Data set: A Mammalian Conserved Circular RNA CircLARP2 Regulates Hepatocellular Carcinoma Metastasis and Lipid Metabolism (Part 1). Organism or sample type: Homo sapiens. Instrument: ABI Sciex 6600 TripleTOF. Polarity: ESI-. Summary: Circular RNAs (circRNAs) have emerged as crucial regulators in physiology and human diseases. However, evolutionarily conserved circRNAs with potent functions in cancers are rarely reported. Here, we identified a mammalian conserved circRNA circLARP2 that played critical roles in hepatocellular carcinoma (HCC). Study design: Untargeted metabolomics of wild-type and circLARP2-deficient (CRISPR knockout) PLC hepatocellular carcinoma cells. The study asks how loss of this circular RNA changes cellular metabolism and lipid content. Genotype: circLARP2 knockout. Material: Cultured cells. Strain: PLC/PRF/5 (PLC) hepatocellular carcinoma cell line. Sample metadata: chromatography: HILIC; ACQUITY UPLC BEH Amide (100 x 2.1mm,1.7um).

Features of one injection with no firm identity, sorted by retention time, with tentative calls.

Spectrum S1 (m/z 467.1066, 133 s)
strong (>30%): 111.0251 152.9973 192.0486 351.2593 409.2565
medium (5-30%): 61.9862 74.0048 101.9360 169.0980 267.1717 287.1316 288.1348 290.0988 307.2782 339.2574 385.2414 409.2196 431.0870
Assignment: Tentative formulas, best first: C19H23N4O6S2-, score 0.12. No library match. The spectrum may be mixed.

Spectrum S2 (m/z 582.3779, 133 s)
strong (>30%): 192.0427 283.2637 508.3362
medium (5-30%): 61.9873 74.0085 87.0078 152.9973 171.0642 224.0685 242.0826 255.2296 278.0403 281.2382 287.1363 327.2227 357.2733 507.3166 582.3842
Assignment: Tentative composition C28H57NO9P-. (p = 0.89) The spectrum may be mixed.
Assigned peaks: m/z 508.3362 C25H51NO7P- (C3H6O2 lost); m/z 283.2637 C18H35O2-; m/z 278.0403 C9H13NO7P-; m/z 255.2296 C16H31O2-; m/z 242.0826 C14H12NO3-; m/z 224.0685 C7H15NO5P-; m/z 192.0427 C6H11NO4P-; m/z 171.0642 C8H11O4-; m/z 87.0078 C3H3O3-

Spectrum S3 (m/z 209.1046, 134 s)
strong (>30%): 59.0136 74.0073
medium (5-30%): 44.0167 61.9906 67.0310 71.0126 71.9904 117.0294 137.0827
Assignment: Fragments with one fitting formula: 67.0310 C3H3N2-, 59.0136 C2H3O2-. No confident formula. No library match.

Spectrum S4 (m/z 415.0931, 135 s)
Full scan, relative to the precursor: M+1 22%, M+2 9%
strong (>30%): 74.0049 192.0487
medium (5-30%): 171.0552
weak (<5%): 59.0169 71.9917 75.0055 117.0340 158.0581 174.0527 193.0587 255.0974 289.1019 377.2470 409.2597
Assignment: Tentative formulas, best first: C18H18F3N2O4S-, score 0.12. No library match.

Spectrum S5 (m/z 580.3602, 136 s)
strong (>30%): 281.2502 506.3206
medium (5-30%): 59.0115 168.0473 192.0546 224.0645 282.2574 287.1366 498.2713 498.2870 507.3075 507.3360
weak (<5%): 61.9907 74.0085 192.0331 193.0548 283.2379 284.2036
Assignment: A weak lead: LPC 18:1, C26H52NO7P, [M+CH3COO]-. (p = 0.55).
Assigned peaks: m/z 507.3075 C25H48O8P- (C3H7NO lost); m/z 506.3206 C25H49NO7P- (C3H6O2 lost)

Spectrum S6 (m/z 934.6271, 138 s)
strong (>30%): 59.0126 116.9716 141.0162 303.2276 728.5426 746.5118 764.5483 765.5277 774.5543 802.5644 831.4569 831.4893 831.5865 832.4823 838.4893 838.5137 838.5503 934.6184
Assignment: Fragments with one fitting formula: 59.0126 C2H3O2-. No confident formula. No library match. The spectrum may be mixed.

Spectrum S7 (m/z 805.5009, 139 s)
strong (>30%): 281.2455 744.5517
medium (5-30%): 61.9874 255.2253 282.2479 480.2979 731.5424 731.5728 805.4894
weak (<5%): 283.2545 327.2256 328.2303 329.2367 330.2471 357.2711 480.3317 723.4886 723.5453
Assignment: Tentative composition C45H74O10P-. Some main peaks are unassigned, so the spectrum may be mixed.

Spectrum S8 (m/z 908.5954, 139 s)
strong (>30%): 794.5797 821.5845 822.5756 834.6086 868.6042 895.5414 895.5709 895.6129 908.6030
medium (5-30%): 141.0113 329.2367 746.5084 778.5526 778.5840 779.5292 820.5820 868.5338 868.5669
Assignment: No confident formula. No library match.

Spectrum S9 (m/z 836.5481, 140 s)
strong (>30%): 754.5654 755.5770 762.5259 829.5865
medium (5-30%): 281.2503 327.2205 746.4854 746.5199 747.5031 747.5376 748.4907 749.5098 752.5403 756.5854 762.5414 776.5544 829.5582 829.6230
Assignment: Tentative composition C44H80NNaO10P-. This ion alone may not settle the call.

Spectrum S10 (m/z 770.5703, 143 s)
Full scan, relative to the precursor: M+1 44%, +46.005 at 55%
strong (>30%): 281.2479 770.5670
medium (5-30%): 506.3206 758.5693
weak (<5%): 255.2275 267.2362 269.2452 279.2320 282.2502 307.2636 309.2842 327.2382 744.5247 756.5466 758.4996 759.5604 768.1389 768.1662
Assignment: No confident formula. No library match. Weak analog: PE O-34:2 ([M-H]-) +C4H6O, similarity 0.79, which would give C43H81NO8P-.

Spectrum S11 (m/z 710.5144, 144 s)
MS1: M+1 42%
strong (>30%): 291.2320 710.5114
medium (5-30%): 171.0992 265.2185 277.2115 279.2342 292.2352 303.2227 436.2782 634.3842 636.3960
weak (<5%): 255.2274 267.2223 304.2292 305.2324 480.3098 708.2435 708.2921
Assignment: Tentative composition C40H73NO7P-. (p = 0.62).
Assigned peaks: m/z 710.5114 precursor; m/z 480.3098 C23H47NO7P-; m/z 436.2782 C21H43NO6P-; m/z 304.2292 C19H30NO2-; m/z 291.2320 C19H31O2-; m/z 279.2342 C18H31O2-; m/z 265.2185 C17H29O2-

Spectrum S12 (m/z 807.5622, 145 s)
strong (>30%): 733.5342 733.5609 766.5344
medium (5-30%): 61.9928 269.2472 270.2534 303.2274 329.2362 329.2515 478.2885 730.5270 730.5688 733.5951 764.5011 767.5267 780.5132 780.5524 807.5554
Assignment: Mass differences fit HCN to 780.5524, C2H2O3 to 733.5609. No confident formula. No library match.

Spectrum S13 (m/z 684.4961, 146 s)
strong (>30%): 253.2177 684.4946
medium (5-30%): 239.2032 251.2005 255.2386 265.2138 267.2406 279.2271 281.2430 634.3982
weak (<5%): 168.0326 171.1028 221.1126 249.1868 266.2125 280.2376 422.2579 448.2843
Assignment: Tentative composition C38H71NO7P-.
Assigned peaks: m/z 684.4946 precursor; m/z 448.2843 C22H43NO6P-; m/z 266.2125 C16H28NO2-; m/z 265.2138 C17H29O2-; m/z 253.2177 C16H29O2-; m/z 251.2005 C16H27O2-; m/z 249.1868 C16H25O2-; m/z 171.1028 C9H15O3-

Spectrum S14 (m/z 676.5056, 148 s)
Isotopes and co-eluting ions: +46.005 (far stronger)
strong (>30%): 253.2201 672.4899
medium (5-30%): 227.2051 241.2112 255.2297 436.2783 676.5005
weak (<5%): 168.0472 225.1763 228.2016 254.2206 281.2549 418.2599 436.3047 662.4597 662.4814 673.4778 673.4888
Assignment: The ion is C40H71NO5P-. This ion alone may not settle the call. Some main peaks are unassigned, so the spectrum may be mixed.

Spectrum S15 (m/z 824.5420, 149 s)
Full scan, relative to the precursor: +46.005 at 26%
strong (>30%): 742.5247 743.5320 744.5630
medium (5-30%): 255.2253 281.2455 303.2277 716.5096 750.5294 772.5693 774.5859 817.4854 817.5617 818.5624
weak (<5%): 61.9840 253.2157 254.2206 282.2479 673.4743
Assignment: Tentative composition C43H80NNaO10P-. This ion alone may not settle the call.
